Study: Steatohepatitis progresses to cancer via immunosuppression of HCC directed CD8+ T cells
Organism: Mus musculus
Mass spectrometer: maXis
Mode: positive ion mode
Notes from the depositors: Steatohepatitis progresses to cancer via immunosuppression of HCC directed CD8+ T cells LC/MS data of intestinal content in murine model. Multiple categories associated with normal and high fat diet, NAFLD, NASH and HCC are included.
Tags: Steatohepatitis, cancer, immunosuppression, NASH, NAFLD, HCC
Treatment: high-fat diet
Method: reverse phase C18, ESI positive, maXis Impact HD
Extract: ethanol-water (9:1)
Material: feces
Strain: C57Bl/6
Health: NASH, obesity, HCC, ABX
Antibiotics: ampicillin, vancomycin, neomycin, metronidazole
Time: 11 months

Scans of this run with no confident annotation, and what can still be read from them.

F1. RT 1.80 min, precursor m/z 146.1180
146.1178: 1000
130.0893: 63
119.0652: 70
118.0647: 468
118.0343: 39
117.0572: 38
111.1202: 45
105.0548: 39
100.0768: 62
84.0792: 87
Best ion formula, uncertain: C7H16NO2+. This scan alone may not settle the call.

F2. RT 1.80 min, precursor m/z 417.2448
417.2458: 1000 [precursor]
415.2148: 48
271.1752: 38 [C12H23N4O3+ loss of C5H10N2O3]
217.1210: 52
215.1428: 78
187.1071: 121 [C8H15N2O3+]
175.1184: 122 [C6H15N4O2+]
173.1297: 66
158.0909: 54
86.0970: 97 [C5H12N+]
Best ion formula, uncertain: C17H33N6O6+.
Ranked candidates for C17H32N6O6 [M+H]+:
0.20 CC(C)CC(NC(=O)CCC(N)C(=O)O)C(=O)NC(CCCN=C(N)N)C(=O)O
0.10 glutamylleucylarginine, CC(C)CC(NC(=O)C(N)CCC(=O)O)C(=O)NC(CCCN=C(N)N)C(=O)O
0.07 glutamylisoleucylarginine, CCC(C)C(NC(=O)C(N)CCC(=O)O)C(=O)NC(CCCN=C(N)N)C(=O)O
0.05 leucylglutamylarginine, CC(C)CC(N)C(=O)NC(CCC(=O)O)C(=O)NC(CCCN=C(N)N)C(=O)O
0.58 something else

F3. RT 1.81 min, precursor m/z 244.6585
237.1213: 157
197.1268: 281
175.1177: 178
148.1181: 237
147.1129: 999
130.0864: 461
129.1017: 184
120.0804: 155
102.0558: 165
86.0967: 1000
Formula: undetermined. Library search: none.

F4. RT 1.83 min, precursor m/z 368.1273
368.1271: 178 [precursor]
325.1414: 223
324.1377: 1000 [C15H22N3O3S+ loss of CO2]
307.1107: 363 [C15H19N2O3S+ loss of CH3NO2]
189.0698: 235
175.0864: 186 [C10H11N2O+ loss of C6H11NO4S]
174.0584: 208 [C7H12NO2S+ loss of C9H10N2O3]
160.0427: 302 [C6H10NO2S+]
147.0914: 126 [C9H11N2+]
106.0647: 254 [C7H8N+]
Tentatively CC1(C)SC(C(NC(=O)C(N)c2ccccc2)C(=O)O)NC1C(=O)O or a related isomer (C16H21N3O5S, [M+H]+). Likely class: Carboxylic acids and derivatives.
Ranked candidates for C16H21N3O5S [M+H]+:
0.51 CC1(C)SC(C(NC(=O)C(N)c2ccccc2)C(=O)O)NC1C(=O)O
0.49 something else

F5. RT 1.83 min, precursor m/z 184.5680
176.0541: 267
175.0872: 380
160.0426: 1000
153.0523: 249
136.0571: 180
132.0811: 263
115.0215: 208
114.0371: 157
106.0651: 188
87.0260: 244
Formula: undetermined. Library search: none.

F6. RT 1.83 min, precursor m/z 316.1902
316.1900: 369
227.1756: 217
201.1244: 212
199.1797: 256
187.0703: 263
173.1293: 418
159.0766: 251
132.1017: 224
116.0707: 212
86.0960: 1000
By mass alone: 116.0707 C5H10NO2+, 86.0960 C5H12N+. Possible markers: 86.0960 (leucine or isoleucine immonium). Formula: undetermined. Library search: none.

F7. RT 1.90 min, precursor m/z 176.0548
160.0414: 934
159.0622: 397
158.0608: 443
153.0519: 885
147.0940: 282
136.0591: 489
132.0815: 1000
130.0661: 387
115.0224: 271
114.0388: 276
Formula: undetermined. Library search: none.

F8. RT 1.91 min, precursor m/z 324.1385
324.1382: 1000 [precursor]
307.1107: 192 [C15H19N2O3S+ loss of NH3]
279.1154: 49 [C14H19N2O2S+ loss of CH3NO]
189.0698: 82 [C7H13N2O2S+ loss of C8H9NO]
175.0874: 90 [C10H11N2O+ loss of C5H11NO2S]
174.0597: 103
160.0431: 120 [C6H10NO2S+ loss of C9H12N2O]
128.0528: 50 [C6H10NS+ loss of C9H12N2O3]
120.0814: 57 [C8H10N+]
106.0645: 80 [C7H8N+]
[M+H]+ of C15H21N3O3S; best candidate, uncertain: CC1(C)SC(CNC(=O)C(N)c2ccccc2)NC1C(=O)O. Likely class: Carboxylic acids and derivatives.
Ranked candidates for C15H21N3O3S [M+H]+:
0.69 CC1(C)SC(CNC(=O)C(N)c2ccccc2)NC1C(=O)O
0.31 something else

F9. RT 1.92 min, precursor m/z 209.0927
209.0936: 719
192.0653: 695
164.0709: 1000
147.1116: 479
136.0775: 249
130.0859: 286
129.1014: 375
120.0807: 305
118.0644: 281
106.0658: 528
Mass differences fit NH3 to 192.0653, CH3NO to 164.0709. Formula candidates: C10H13N2O3+ 0.80. If right, neutral C10H12N2O3, [M+H]+. If C10H13N2O3+: main product ions: 192.0653 C10H10NO3+, 164.0709 C9H10NO2+, 120.0807 C8H10N+, 118.0644 C8H8N+, 106.0658 C7H8N+. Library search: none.

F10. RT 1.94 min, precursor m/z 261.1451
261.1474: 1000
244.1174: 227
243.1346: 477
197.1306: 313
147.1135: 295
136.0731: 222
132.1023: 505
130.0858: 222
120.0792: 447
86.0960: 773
Mass differences fit NH3 to 244.1174, H2O to 243.1346, C5H7NO3 to 132.1023. Formula candidates: C11H21N2O5+ 0.90. If right, neutral C11H20N2O5, [M+H]+. If C11H21N2O5+: assigned ions: 244.1174 C11H18NO5+, 243.1346 C11H19N2O4+, 147.1135 C6H15N2O2+, 132.1023 C6H14NO2+, 130.0858 C6H12NO2+, 86.0960 C5H12N+. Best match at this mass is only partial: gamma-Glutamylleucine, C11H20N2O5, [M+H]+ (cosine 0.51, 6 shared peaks).

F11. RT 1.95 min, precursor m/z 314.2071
314.2074: 987 [precursor]
229.1553: 149 [C11H21N2O3+ loss of C4H7NO]
215.1397: 1000 [C10H19N2O3+ loss of C5H9NO]
199.1812: 238 [C11H23N2O+ loss of C4H5NO3]
199.1445: 197 [C10H19N2O2+ loss of C5H9NO2]
197.1294: 262 [C10H17N2O2+ loss of C5H11NO2]
169.1339: 170 [C9H17N2O+ loss of C6H11NO3]
130.0846: 140
116.0696: 215 [C5H10NO2+ loss of C10H18N2O2]
86.0963: 765 [C5H12N+]
The ion is C15H28N3O4+. This scan alone may not settle the call.

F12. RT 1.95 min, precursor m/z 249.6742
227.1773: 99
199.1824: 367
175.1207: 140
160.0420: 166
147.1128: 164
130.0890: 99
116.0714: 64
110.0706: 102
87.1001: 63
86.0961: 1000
Formula: undetermined. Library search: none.

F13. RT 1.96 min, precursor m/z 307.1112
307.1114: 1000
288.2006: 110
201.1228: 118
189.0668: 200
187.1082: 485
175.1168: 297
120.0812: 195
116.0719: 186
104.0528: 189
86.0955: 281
Best ion formula, uncertain: C15H19N2O3S+. This scan alone may not settle the call.

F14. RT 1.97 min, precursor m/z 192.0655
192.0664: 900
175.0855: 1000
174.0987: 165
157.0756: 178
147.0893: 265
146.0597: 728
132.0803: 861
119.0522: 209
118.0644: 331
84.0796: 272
Best ion formula, uncertain: C10H10NO3+. This scan alone may not settle the call.

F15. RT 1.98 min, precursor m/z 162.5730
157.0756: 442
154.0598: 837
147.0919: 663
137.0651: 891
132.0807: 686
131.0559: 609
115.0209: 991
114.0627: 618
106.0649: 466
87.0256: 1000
Formula: undetermined. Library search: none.

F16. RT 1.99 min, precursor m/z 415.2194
415.2245: 208
282.1010: 97
281.0994: 482 [C12H15N3O5+•]
229.1550: 433 [C11H21N2O3+ loss of C7H10N2O4]
212.1017: 93
201.1227: 148 [C9H17N2O3+]
187.1084: 1000 [C8H15N2O3+]
162.0414: 296 [C8H6N2O2+•]
136.0617: 471
86.0955: 105 [C5H12N+]
C18H31N4O7+; most likely C18H30N4O7 as [M+H]+. No structure assigned. This scan alone may not settle the call.

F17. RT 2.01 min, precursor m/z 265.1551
265.1556: 469 [precursor]
219.1494: 34
177.0583: 38
175.1214: 86
129.1025: 42 [C6H13N2O+ loss of C8H8O2]
121.0836: 77
120.0808: 1000 [C8H10N+ loss of C6H11NO3]
104.0523: 62
102.0568: 34
86.0970: 183 [C5H12N+ loss of C9H9NO3]
C14H21N2O3+; most likely C14H20N2O3 as [M+H]+. No structure assigned. This scan alone may not settle the call.

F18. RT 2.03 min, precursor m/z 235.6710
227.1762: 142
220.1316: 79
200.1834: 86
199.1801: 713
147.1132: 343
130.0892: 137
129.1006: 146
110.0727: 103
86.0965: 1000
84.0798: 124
Formula: undetermined. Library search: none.

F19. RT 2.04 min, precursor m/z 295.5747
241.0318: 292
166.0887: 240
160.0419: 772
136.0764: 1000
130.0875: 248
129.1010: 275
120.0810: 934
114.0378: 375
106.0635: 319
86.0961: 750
By mass alone: 86.0961 C5H12N+. Possible markers: 86.0961 (leucine or isoleucine immonium). Formula: undetermined. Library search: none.

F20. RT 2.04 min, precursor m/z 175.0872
175.0863: 1000 [precursor]
158.0758: 63
158.0615: 60
148.0958: 83
147.0921: 240 [C9H11N2+ loss of CO]
146.0633: 82
132.0808: 245 [C9H10N+ loss of HNCO]
130.0648: 132 [C9H8N+ loss of CH3NO]
118.0652: 89 [C8H8N+ loss of C2H3NO]
81.0448: 81 [C4H5N2+ loss of C6H6O]
C10H11N2O+; most likely C10H10N2O as [M+H]+. No structure assigned. This scan alone may not settle the call.

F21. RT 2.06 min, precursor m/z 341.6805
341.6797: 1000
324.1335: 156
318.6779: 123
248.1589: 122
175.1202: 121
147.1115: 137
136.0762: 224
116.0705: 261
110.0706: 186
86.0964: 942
By mass alone: 136.0762 C8H10NO+, 116.0705 C5H10NO2+, 110.0706 C5H8N3+, 86.0964 C5H12N+. Possible markers: 136.0762 (tyrosine immonium), 110.0706 (histidine immonium), 86.0964 (leucine or isoleucine immonium). Formula: undetermined. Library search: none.

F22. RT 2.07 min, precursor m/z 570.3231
570.3235: 1000 [precursor]
568.2634: 72
533.2716: 49
356.1939: 138 [C15H26N5O5+]
328.1969: 59
324.1387: 47
323.1986: 58
257.1246: 83 [C10H17N4O4+]
229.1295: 52 [C9H17N4O3+]
215.1397: 333 [C10H19N2O3+]
Best ion formula, uncertain: C25H44N7O8+.

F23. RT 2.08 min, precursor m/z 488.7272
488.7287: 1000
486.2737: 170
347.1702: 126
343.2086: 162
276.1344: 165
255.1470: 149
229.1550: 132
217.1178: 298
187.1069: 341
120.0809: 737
By mass alone: 120.0809 C8H10N+. Possible markers: 120.0809 (phenylalanine immonium). Formula: undetermined. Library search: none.

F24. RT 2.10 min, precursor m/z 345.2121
345.2144: 368 [precursor]
228.1358: 422
227.1758: 603 [C12H23N2O2+ loss of C3H6N2O3]
214.1185: 324 [C9H16N3O3+ loss of C6H13NO2]
201.1235: 351 [C9H17N2O3+ loss of C6H12N2O2]
200.1397: 504 [C9H18N3O2+ loss of C6H11NO3]
199.1793: 521 [C11H23N2O+ loss of C4H6N2O4]
186.1233: 349 [C8H16N3O2+ loss of C7H13NO3]
116.0709: 351 [C5H10NO2+]
86.0958: 1000 [C5H12N+]
C15H29N4O5+; most likely C15H28N4O5 as [M+H]+. No structure assigned.

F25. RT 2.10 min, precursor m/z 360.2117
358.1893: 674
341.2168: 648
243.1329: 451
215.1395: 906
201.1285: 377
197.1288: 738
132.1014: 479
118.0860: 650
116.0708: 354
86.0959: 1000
By mass alone: 118.0860 C5H12NO2+, 116.0708 C5H10NO2+, 86.0959 C5H12N+. Possible markers: 86.0959 (leucine or isoleucine immonium). Formula: undetermined. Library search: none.

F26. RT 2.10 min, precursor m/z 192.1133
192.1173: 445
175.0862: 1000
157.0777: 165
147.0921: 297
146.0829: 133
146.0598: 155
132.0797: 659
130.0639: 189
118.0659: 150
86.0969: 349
The ion is C10H14N3O+. This ion alone may not settle the call.

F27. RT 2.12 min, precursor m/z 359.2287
359.2266: 635 [precursor]
342.2041: 546 [C16H28N3O5+ loss of NH3]
243.1359: 566 [C14H17N3O+•]
242.1513: 387
215.1376: 430
201.1246: 430
197.1277: 617 [C10H17N2O2+ loss of C6H14N2O3]
132.1022: 479 [C6H14NO2+]
118.0856: 872 [C5H12NO2+]
86.0970: 1000 [C5H12N+]
Best ion formula, uncertain: C16H31N4O5+.
Ranked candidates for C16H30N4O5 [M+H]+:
0.10 Leu-Asn-Ile, CCC(C)C(NC(=O)C(CC(N)=O)NC(=O)C(N)CC(C)C)C(=O)O
0.08 Leu-Gln-Val, CC(C)CC(N)C(=O)NC(CCC(N)=O)C(=O)NC(C(=O)O)C(C)C
0.07 Gln-Ile-Val, CCC(C)C(NC(=O)C(N)CCC(N)=O)C(=O)NC(C(=O)O)C(C)C
0.06 Val-Gln-Ile, CCC(C)C(NC(=O)C(CCC(N)=O)NC(=O)C(N)C(C)C)C(=O)O
0.04 Gln-Leu-Val, CC(C)CC(NC(=O)C(N)CCC(N)=O)C(=O)NC(C(=O)O)C(C)C
0.65 something else

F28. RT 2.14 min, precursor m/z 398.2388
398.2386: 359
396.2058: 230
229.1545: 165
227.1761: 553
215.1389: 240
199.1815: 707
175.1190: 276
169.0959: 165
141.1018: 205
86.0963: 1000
By mass alone: 86.0963 C5H12N+. Possible markers: 86.0963 (leucine or isoleucine immonium). Formula: undetermined. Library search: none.

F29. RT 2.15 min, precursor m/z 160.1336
160.1334: 1000 [precursor]
114.0930: 19
114.0364: 53
86.0960: 804 [C5H12N+ loss of C3H6O2]
The ion is C8H18NO2+. This scan alone may not settle the call.

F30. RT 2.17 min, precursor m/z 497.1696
497.1711: 141 [precursor]
454.1805: 137
453.1790: 670 [C20H29N4O6S+ loss of CO2]
388.2011: 131
324.1374: 1000 [C15H22N3O3S+ loss of C6H7NO5]
307.1126: 200
189.0703: 106 [C15H9+]
174.0580: 189 [C7H12NO2S+]
128.0524: 133 [C6H10NS+]
106.0643: 143 [C7H8N+]
C21H29N4O8S+; most likely C21H28N4O8S as [M+H]+. No structure assigned. Likely class: Carboxylic acids and derivatives.
Ranked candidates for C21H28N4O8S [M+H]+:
0.15 CC1(C)SC(C(NC(=O)C(NC(=O)CCC(N)C(=O)O)c2ccccc2)C(=O)O)NC1C(=O)O (in silico)
0.85 something else
